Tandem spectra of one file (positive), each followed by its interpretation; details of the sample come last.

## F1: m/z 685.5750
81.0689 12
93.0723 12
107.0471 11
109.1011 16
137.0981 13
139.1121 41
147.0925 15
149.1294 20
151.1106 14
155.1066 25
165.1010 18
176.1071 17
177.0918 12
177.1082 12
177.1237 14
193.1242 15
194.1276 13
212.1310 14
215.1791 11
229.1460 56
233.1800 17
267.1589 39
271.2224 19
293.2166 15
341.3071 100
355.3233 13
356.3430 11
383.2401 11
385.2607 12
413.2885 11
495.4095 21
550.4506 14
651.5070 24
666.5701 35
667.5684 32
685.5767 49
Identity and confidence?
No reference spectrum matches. No formula scored well. Precursor loses H2O to 667.5684. By mass alone: 109.1011 C8H13+. Retention time: 1048 s.

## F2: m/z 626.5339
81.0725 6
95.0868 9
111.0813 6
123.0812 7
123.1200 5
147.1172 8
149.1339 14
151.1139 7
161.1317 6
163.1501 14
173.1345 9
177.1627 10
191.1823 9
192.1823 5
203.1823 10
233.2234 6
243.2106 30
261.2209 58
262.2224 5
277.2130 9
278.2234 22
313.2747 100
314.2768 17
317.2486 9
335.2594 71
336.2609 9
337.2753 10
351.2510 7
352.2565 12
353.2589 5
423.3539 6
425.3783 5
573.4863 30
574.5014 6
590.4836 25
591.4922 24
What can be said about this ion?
Best ion formula, uncertain: C37H72NO6+. Retention time: 1035 s.
Assigned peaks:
  573.4863 C37H65O4+ (loss of 2 H2O + NH3)
  337.2753 C21H37O3+
  335.2594 C21H35O3+
  317.2486 C21H33O2+
  313.2747 C19H37O3+
  278.2234 C18H30O2+•
  261.2209 C18H29O+
  243.2106 C18H27+
  123.0812 C8H11O+
  111.0813 C7H11O+
  95.0868 C7H11+

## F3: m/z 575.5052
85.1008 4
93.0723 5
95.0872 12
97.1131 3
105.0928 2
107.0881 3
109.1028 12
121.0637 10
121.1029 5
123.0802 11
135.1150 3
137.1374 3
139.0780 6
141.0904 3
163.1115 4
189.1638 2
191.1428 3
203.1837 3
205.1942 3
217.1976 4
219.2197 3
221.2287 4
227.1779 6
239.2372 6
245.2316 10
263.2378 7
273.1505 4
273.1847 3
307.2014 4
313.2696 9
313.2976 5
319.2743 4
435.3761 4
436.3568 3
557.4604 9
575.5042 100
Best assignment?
Best ion formula, uncertain: C37H67O4+. A better scan would help confirm this. Retention time: 1053 s.

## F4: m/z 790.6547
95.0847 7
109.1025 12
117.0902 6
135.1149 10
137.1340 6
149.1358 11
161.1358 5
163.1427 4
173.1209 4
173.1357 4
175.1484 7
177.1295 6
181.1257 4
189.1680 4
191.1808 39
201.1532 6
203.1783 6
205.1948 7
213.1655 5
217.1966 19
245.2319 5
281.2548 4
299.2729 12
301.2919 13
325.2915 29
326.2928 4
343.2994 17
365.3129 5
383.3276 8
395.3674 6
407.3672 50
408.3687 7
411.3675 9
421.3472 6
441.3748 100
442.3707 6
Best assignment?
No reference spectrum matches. No formula scored well. By mass alone: 137.1340 C10H17+, 109.1025 C8H13+. Retention time: 1034 s.

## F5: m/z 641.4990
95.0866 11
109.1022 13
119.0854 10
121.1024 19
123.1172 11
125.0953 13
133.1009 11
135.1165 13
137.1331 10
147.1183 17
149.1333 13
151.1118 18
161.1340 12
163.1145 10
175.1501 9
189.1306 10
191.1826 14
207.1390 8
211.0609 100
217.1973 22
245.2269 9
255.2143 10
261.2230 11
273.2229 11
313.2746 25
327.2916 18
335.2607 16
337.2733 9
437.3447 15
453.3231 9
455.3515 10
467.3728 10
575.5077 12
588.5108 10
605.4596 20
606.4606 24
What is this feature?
Best ion formula, uncertain: C37H69O8+. (p = 0.57). Retention time: 1054 s.
Assigned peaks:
  467.3728 C28H51O5+
  453.3231 C26H45O6+
  337.2733 C21H37O3+
  335.2607 C21H35O3+
  327.2916 C20H39O3+
  313.2746 C19H37O3+
  273.2229 C19H29O+
  261.2230 C18H29O+
  245.2269 C18H29+
  217.1973 C16H25+
  211.0609 C10H11O5+
  207.1390 C13H19O2+
  151.1118 C10H15O+
  137.1331 C10H17+
  119.0854 C9H11+
  109.1022 C8H13+
  95.0866 C7H11+

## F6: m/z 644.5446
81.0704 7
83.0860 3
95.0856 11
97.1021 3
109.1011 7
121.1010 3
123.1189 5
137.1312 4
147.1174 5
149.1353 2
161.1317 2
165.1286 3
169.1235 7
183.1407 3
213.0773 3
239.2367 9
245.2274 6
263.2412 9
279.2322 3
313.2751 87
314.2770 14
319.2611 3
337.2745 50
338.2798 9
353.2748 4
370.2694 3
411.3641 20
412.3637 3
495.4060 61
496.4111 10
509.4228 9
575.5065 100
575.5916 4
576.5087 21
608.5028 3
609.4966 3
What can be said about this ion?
Best ion formula, uncertain: C37H74NO7+. Retention time: 1037 s.

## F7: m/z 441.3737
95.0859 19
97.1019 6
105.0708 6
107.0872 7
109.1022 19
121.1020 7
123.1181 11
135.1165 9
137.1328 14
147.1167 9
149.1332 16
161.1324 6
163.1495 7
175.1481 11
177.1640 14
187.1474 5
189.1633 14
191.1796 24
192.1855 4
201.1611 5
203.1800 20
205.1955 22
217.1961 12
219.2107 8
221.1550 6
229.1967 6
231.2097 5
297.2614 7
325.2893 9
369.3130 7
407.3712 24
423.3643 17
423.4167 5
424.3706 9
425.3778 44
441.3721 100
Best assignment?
Ion formula C30H49O2+; adduct and structure open. (p = 1.00). Retention time: 1043 s.
Assigned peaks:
  441.3721 C30H49O2+ precursor
  424.3706 C30H48O+•
  423.3643 C30H47O+ (loss of H2O)
  325.2893 C24H37+
  229.1967 C17H25+
  221.1550 C14H21O2+
  219.2107 C16H27+
  217.1961 C16H25+
  205.1955 C15H25+
  203.1800 C15H23+
  191.1796 C14H23+
  189.1633 C14H21+
  177.1640 C13H21+
  137.1328 C10H17+
  109.1022 C8H13+
  105.0708 C8H9+
  97.1019 C7H13+
  95.0859 C7H11+

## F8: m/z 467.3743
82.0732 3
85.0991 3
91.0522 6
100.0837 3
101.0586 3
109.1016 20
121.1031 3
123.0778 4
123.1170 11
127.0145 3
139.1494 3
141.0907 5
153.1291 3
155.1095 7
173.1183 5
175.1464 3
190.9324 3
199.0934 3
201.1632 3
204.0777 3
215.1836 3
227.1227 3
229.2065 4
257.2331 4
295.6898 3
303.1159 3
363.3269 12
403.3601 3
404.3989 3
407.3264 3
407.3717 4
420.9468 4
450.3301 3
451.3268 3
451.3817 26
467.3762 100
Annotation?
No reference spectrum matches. Ranked ion formulas (unconfirmed): C28H51O5+ (score 0.61, explains 51%). If right, neutral C28H50O5, [M+H]+. Under C28H51O5+: fragments: 403.3601 C27H47O2+, 363.3269 C24H43O2+, 201.1632 C15H21+, 173.1183 C9H17O3+, 153.1291 C10H17O+, 141.0907 C8H13O2+, 139.1494 C10H19+, 109.1016 C8H13+. Precursor loses CH2O2 + H2O to 403.3601. Retention time: 1049 s.

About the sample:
Source given for the study: eudicotyledons
Mass spectrometer: Maxis II q-TOF
Preparation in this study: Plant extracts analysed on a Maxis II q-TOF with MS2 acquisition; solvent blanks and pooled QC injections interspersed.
Project: Various plant parts
MassIVE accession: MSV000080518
